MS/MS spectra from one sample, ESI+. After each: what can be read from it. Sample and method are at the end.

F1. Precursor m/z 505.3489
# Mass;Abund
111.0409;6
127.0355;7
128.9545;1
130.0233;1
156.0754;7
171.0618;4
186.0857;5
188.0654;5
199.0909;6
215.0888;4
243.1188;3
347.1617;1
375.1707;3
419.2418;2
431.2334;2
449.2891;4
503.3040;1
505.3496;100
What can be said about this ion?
C28H50NaO6+; most likely C28H50O6 as [M+Na]+. No structure assigned. (p = 0.71). RT 456 s.
Fragment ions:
- 505.3496 = C28H50NaO6+ precursor
- 243.1188 = C10H20NaO5+
- 215.0888 = C8H16NaO5+
- 171.0618 = C6H12NaO4+
- 127.0355 = C4H8NaO3+
- 111.0409 = C4H8NaO2+

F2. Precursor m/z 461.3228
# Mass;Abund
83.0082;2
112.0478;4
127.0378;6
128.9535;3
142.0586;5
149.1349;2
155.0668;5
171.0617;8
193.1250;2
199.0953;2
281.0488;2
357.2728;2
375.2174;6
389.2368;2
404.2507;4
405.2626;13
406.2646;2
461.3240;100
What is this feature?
Likely siloxane background ion. A better scan would help confirm this. (p = 0.93). RT 458 s.

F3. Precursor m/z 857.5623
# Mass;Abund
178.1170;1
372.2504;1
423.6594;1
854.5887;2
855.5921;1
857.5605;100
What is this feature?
Ion formula probably C44H82NaO14+. This ion alone may not settle the call. RT 460 s.

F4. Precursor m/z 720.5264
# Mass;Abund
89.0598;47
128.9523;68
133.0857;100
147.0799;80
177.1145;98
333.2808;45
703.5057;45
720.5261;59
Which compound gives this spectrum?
Ion formula probably C38H74NO11+. A better scan would help confirm this. (p = 0.89). RT 464 s.
Fragment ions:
- 720.5261 = C38H74NO11+ precursor
- 147.0799 = C10H11O+

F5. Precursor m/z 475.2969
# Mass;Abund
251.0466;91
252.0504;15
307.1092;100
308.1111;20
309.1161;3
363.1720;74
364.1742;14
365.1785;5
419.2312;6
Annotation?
C28H44O4P+; most likely C28H43O4P as [M+H]+. No structure assigned. (p = 0.90). RT 469 s.
Possible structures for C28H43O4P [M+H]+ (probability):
- 0.30 bis(2,4-ditert-butylphenyl) hydrogen phosphate, CC(C)(C)c1ccc(OP(=O)(O)Oc2ccc(C(C)(C)C)cc2C(C)(C)C)c(C(C)(C)C)c1
- 0.07 bis(2,6-ditert-butylphenyl) hydrogen phosphate, CC(C)(C)c1cccc(C(C)(C)C)c1OP(=O)(O)Oc1c(C(C)(C)C)cccc1C(C)(C)C
- 0.04 CC(C)(C)CC(C)(C)c1ccc(OP(=O)(O)Oc2ccc(C(C)(C)CC(C)(C)C)cc2)cc1
- 0.03 bis(3,5-ditert-butylphenyl) hydrogen phosphate, CC(C)(C)c1cc(OP(=O)(O)Oc2cc(C(C)(C)C)cc(C(C)(C)C)c2)cc(C(C)(C)C)c1
- 0.56 not listed
Fragment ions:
- 419.2312 = C24H36O4P+ loss of C4H8
- 363.1720 = C20H28O4P+
- 307.1092 = C16H20O4P+
- 251.0466 = C12H12O4P+

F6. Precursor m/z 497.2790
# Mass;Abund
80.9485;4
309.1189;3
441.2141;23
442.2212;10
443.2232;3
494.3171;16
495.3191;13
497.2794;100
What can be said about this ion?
Ion formula probably C32H37N2O3+. A better scan would help confirm this. RT 470 s.

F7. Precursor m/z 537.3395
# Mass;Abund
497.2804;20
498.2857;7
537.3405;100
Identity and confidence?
Composition C28H50NaO8+; not identified further. This ion alone may not settle the call. RT 472 s.

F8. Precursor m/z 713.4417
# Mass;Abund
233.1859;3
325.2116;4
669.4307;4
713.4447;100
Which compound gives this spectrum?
Ion formula probably C36H66NaO12+. This ion alone may not settle the call. (p = 0.62). RT 480 s.
Fragment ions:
- 713.4447 = C36H66NaO12+ precursor
- 233.1859 = C14H26NaO+

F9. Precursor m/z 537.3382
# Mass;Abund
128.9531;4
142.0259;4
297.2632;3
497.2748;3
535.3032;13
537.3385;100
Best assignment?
Ion formula probably C28H50NaO8+. This ion alone may not settle the call. RT 480 s.

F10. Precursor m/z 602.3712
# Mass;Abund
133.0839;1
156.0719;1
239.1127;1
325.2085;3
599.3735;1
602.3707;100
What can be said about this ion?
Ion formula probably C27H56NO13+. A better scan would help confirm this. (p = 0.78). RT 484 s.
Fragment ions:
- 602.3707 = C27H56NO13+ precursor
- 239.1127 = C9H19O7+

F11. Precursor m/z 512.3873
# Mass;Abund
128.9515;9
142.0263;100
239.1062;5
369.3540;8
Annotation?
C29H55NO4P+; most likely C29H54NO4P as [M+H]+. No structure assigned. A better scan would help confirm this. (p = 0.75). RT 488 s.
Possible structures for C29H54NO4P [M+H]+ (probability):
- 0.12 CC(C)CCCC(C)C1CCC2C3CCC4CC(OP(=O)(O)OCCN)CCC4(C)C3CCC12C (in silico)
- 0.88 not listed
Fragment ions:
- 142.0263 = C2H9NO4P+

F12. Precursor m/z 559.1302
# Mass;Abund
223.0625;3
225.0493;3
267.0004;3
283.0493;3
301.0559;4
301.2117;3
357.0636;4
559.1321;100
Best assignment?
Likely siloxane background ion. A better scan would help confirm this. (p = 0.92). RT 495 s.

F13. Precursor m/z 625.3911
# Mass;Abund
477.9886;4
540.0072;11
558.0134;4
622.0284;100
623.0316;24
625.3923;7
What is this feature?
Ion formula probably C34H57O10+. The call may need more than this one scan. Much of the strong signal is not assigned to this ion. RT 507 s.

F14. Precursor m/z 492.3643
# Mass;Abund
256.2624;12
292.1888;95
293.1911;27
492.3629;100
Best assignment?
Ion formula probably C27H51NNaO5+. A better scan would help confirm this. RT 514 s.

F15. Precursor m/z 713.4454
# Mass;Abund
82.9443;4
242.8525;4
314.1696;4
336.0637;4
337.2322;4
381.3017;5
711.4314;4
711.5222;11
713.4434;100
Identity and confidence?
Ion formula probably C36H66NaO12+. This ion alone may not settle the call. RT 514 s.

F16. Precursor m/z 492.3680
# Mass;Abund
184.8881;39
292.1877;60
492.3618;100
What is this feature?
C27H51NNaO5+; most likely C27H51NO5 as [M+Na]+. No structure assigned. A better scan would help confirm this. (p = 0.71). RT 516 s.
Fragment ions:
- 492.3618 = C27H51NNaO5+ precursor
- 292.1877 = C15H27NNaO3+

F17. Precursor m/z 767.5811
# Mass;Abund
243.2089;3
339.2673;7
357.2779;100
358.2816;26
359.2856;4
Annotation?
[M+H]+ of C48H78O7; a weak lead is CC(CCC(=O)OC1CCC2(C)C(CCC3C2CC(O)C2(C)C(C(C)CCC(=O)O)CCC32)C1)C1CCC2C3CCC4CC(O)CCC4(C)C3CC(O)C12C or something close to it. Likely class: Steroids and steroid derivatives. (p = 0.52). RT 527 s.
Possible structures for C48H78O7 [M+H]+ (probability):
- 0.12 CC(CCC(=O)OC1CCC2(C)C(C1)CC(O)C1C2CCC2(C)C(C(C)CCC(=O)O)CCC12)C1CCC2C3C(O)CC4CC(O)CCC4(C)C3CCC12C
- 0.08 CC(CCC(=O)OC1CCC2(C)C(CCC3C2CC(O)C2(C)C(C(C)CCC(=O)O)CCC32)C1)C1CCC2C3CCC4CC(O)CCC4(C)C3CC(O)C12C
- 0.03 CC(CCC(=O)O)C1CCC2C3C(O)CC4CC(OC(=O)CCC(C)C5CCC6C7CCC8CC(O)CCC8(C)C7CC(O)C56C)CCC4(C)C3CCC12C
- 0.03 CC(CCC(=O)OC1CCC2(C)C(C1)CC(O)C1C2CCC2(C)C(C(C)CCC(=O)O)CCC12)C1CCC2C3CC(O)C4CC(O)CCC4(C)C3CCC12C
- 0.03 CC(CCC(=O)OC1CC2CC(O)CCC2(C)C2CCC3(C)C(C(C)CCC(=O)O)CCC3C12)C1CCC2C3C(O)CC4CC(O)CCC4(C)C3CCC12C
- 0.71 not listed
Fragment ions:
- 357.2779 = C24H37O2+
- 339.2673 = C24H35O+

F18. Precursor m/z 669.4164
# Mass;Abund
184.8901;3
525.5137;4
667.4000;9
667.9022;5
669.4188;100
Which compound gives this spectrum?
Ion formula probably C34H62NaO11+. This ion alone may not settle the call. RT 532 s.

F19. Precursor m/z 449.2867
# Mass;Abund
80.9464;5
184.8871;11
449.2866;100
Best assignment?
Composition C24H42NaO6+; not identified further. This ion alone may not settle the call. RT 553 s.

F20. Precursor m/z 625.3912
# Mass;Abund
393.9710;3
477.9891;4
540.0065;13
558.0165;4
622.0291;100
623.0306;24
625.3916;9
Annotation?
Ion formula probably C32H58NaO10+. This ion alone may not settle the call. Much of the strong signal is not assigned to this ion. RT 555 s.

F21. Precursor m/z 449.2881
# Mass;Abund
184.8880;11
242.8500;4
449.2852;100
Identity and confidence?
Composition C24H42NaO6+; not identified further. This ion alone may not settle the call. RT 558 s.

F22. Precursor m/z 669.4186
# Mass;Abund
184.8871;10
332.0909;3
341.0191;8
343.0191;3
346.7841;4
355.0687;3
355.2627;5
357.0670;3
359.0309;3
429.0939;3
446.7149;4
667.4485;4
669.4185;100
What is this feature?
Likely siloxane background ion. A better scan would help confirm this. (p = 0.93). RT 559 s.

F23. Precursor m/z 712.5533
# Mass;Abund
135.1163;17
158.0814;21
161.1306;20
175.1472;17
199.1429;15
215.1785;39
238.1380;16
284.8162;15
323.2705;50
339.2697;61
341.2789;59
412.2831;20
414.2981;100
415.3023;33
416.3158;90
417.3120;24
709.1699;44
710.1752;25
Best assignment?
[M+H]+ of C44H73NO6; a weak lead is CCCCCC=CCC=CCCCCCCCC(=O)OC1CCC2(C)C(CCC3C2CC(O)C2(C)C(C(C)CCC(=O)NCC(=O)O)CCC32)C1 or something close to it. Likely class: Steroids and steroid derivatives. A better scan would help confirm this. (p = 0.54). RT 561 s.
Possible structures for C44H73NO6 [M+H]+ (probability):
- 0.54 CCCCCC=CCC=CCCCCCCCC(=O)OC1CCC2(C)C(CCC3C2CC(O)C2(C)C(C(C)CCC(=O)NCC(=O)O)CCC32)C1
- 0.46 not listed
Fragment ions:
- 416.3158 = C26H42NO3+
- 414.2981 = C26H40NO3+
- 412.2831 = C26H38NO3+
- 323.2705 = C24H35+
- 215.1785 = C16H23+
- 175.1472 = C13H19+
- 158.0814 = C7H12NO3+
- 135.1163 = C10H15+

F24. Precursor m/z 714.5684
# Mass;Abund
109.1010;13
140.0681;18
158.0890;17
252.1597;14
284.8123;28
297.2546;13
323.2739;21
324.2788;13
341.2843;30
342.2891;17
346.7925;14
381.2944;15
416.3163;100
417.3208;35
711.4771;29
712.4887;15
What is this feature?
Ion formula probably C44H76NO6+. This ion alone may not settle the call. (p = 0.73). RT 563 s.
Fragment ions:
- 416.3163 = C26H42NO3+
- 342.2891 = C24H38O+•
- 341.2843 = C24H37O+
- 324.2788 = C24H36+•
- 252.1597 = C14H22NO3+
- 109.1010 = C8H13+

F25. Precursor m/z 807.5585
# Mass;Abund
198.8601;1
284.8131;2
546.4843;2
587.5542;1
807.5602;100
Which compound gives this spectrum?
Composition C44H80NaO11+; not identified further. This ion alone may not settle the call. RT 566 s.

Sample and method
Organism or sample type: Homo sapiens
Acquired on: maXis
Preparation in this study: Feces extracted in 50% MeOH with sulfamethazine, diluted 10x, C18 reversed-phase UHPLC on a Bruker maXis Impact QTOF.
Run details: clinical group: HIV infection with opioid and methamphetamine addiction; extract: 50% methanol; treatment: no buffer; material: feces; method: C18 RP-UHPLC, Bruker maXis Impact
Dataset: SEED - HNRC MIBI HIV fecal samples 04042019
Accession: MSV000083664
